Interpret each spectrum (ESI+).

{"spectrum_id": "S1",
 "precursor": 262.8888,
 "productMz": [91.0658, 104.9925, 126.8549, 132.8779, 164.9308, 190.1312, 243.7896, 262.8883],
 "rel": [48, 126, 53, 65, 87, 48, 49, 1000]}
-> Reads as inorganic or metal-containing ion. A better scan would help confirm this. Estimated probability 0.78. Retention 72 s.

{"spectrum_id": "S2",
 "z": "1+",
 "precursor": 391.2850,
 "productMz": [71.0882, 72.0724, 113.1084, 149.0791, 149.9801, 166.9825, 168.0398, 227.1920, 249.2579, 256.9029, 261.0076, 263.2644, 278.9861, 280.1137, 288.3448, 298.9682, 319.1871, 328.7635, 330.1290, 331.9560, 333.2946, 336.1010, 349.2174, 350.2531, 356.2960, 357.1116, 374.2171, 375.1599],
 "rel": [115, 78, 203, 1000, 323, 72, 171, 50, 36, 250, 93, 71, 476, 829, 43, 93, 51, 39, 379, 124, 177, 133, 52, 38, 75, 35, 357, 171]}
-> Tentative composition C24H39O4+. A better scan would help confirm this. Much of the strong signal is not assigned to this ion. Retention 72 s.

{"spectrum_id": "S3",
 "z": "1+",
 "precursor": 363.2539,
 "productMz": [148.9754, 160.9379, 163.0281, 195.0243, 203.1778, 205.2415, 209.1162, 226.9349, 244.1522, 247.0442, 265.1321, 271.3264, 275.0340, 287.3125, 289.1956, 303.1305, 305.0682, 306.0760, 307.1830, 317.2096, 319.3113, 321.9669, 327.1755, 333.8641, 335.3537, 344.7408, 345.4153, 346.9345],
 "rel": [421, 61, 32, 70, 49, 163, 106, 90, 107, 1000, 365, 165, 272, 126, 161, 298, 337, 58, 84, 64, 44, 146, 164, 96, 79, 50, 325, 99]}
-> Tentative composition C22H35O4+. A better scan would help confirm this. Much of the strong signal is not assigned to this ion. Retention 75 s.

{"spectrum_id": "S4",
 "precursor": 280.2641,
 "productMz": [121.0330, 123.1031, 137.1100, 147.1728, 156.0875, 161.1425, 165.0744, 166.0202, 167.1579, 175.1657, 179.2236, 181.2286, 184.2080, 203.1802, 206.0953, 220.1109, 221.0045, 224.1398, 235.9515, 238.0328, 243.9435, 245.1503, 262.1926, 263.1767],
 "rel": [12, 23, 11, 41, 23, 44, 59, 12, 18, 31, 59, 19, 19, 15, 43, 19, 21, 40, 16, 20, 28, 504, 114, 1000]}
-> The ion is C18H34NO+. A better scan would help confirm this. Much of the strong signal is not assigned to this ion. Retention 75 s.

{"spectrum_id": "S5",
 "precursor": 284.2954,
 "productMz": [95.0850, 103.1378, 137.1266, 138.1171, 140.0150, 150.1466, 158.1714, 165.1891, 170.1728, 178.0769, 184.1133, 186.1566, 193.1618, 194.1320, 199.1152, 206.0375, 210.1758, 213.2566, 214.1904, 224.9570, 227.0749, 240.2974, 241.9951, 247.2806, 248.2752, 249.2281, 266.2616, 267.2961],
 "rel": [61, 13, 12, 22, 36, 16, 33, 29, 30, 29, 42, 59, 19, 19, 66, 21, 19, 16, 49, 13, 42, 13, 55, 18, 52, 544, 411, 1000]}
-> Tentative composition C18H38NO+. Much of the strong signal is not assigned to this ion. Retention 78 s.

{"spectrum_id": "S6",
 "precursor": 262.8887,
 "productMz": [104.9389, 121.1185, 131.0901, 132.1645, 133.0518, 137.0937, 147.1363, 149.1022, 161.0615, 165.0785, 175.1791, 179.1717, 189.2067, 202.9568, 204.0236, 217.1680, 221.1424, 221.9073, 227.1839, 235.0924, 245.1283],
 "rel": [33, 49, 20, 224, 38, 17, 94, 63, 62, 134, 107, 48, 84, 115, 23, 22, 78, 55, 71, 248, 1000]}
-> Reads as inorganic or metal-containing ion. A better scan would help confirm this. Estimated probability 0.78. Retention 83 s.

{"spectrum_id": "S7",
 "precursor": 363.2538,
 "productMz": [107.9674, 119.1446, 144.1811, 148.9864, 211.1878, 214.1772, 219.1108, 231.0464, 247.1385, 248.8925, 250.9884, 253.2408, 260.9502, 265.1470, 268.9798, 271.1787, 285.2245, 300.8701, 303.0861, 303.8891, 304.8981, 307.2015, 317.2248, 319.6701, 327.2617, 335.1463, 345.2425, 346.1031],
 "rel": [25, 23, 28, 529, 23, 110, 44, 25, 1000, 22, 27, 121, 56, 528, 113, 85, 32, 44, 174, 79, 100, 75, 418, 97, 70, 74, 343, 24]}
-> Tentative composition C22H35O4+. A better scan would help confirm this. Much of the strong signal is not assigned to this ion. Retention 86 s.

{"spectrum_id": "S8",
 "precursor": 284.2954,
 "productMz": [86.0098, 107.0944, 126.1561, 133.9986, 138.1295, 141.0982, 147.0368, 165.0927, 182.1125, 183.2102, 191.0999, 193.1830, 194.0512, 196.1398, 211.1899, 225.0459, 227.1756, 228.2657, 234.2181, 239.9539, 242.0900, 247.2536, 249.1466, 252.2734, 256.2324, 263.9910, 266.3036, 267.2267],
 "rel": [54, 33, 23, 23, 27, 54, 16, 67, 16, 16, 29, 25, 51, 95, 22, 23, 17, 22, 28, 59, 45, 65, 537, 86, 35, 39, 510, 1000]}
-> Tentative composition C18H38NO+. Much of the strong signal is not assigned to this ion. Retention 89 s.

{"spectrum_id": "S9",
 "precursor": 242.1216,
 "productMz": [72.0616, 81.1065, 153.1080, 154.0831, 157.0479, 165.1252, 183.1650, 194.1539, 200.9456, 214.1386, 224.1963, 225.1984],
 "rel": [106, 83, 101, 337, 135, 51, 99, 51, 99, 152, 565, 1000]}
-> Tentative composition C12H20NO2S+. A better scan would help confirm this. Much of the strong signal is not assigned to this ion. Retention 93 s.

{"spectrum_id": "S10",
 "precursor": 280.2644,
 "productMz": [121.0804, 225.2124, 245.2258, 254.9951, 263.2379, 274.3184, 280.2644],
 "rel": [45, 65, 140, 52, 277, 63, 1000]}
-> Tentative composition C18H34NO+. Retention 96 s.

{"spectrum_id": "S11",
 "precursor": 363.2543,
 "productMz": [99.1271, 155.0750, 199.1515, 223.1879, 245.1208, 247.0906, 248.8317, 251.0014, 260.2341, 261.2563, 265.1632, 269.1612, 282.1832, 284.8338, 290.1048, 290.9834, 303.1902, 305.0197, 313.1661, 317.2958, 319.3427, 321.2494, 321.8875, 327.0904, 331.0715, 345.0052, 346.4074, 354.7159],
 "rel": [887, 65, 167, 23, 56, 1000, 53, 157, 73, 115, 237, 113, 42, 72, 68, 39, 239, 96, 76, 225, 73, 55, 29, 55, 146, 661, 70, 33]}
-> Tentative composition C22H35O4+. A better scan would help confirm this. Much of the strong signal is not assigned to this ion. Retention 97 s.

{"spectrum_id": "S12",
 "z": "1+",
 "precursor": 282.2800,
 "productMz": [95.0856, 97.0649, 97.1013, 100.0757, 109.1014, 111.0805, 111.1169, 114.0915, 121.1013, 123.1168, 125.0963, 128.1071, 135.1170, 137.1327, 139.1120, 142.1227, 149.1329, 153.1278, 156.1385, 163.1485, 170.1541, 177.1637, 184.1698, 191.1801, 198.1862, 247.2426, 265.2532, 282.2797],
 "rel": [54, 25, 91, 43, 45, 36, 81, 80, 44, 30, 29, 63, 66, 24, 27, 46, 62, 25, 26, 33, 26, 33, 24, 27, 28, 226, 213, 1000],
 "ann": ["C7H11+", "C6H9O+", "C7H13+", "C5H10NO+", "C8H13+", "C7H11O+", "C8H15+", "C6H12NO+", "C9H13+", "C9H15+", "C8H13O+", "C7H14NO+", "C10H15+", "C10H17+", "C9H15O+", "C8H16NO+", "C11H17+", "C10H17O+", "C9H18NO+", "", "C10H20NO+", "", "C11H22NO+ (loss of C7H14)", "", "C12H24NO+ (loss of C6H12)", "C18H31+ (loss of H2O + NH3)", "C18H33O+ (loss of NH3)", "C18H36NO+ (precursor)"]}
-> A weak lead: FA 18:1 amide, C18H35NO, [M+H]+. Estimated probability 0.61. Retention 98 s.

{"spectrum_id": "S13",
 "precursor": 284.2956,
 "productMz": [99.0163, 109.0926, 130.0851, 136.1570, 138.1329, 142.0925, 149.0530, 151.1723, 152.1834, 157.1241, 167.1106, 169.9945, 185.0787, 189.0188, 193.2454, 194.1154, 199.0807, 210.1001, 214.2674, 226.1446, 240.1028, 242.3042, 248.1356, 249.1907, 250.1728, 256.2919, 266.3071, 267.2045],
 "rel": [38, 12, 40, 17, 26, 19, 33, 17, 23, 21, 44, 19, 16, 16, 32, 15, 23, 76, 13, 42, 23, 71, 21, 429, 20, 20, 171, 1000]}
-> Tentative composition C18H38NO+. A better scan would help confirm this. Much of the strong signal is not assigned to this ion. Retention 100 s.

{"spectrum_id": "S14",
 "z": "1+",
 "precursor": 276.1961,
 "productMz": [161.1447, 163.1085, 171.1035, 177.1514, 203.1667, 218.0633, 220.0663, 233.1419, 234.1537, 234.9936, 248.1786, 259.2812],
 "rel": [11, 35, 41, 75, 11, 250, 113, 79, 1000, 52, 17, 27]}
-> Tentative composition C17H26NO2+. Much of the strong signal is not assigned to this ion. Retention 102 s.

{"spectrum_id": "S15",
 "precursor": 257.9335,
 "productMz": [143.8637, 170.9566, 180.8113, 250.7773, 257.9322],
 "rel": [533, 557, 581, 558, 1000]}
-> Reads as inorganic or metal-containing ion. Estimated probability 0.65. Retention 102 s.

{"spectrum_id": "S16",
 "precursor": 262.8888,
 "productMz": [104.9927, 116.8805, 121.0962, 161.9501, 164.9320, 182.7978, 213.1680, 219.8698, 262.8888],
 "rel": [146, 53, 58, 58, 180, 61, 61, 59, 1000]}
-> Reads as inorganic or metal-containing ion. Estimated probability 0.65. Retention 104 s.

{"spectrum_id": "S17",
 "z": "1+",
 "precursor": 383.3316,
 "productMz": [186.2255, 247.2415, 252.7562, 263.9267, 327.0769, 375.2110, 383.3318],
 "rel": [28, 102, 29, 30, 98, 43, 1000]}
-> Tentative composition C27H43O+. A better scan would help confirm this. Retention 105 s.

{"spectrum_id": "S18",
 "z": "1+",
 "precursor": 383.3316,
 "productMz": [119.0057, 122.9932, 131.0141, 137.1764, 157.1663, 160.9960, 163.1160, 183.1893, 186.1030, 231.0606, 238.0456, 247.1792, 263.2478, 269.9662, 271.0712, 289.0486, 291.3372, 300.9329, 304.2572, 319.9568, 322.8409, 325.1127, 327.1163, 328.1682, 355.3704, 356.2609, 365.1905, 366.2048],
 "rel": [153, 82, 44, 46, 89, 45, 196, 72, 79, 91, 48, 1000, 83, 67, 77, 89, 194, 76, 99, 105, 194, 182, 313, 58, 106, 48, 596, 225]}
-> Tentative composition C27H43O+. A better scan would help confirm this. Much of the strong signal is not assigned to this ion. Retention 105 s.

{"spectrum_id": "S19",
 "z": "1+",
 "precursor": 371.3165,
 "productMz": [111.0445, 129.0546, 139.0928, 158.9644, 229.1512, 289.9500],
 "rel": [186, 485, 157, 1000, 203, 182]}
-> Small ions: 129.0546 C6H9O3+, 111.0445 C6H7O2+. Formula: undetermined. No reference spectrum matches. Retention 106 s.

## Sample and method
Organism: Homo sapiens
MS platform: LTQ Orbitrap Velos
Preparation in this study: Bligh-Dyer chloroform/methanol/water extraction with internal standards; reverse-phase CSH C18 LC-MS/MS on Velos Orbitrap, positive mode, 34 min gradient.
Strain: HEK293T-ACE2
Treatment: SARS-CoV-2 infection (USA-WA1/2020)
Material: cells
Data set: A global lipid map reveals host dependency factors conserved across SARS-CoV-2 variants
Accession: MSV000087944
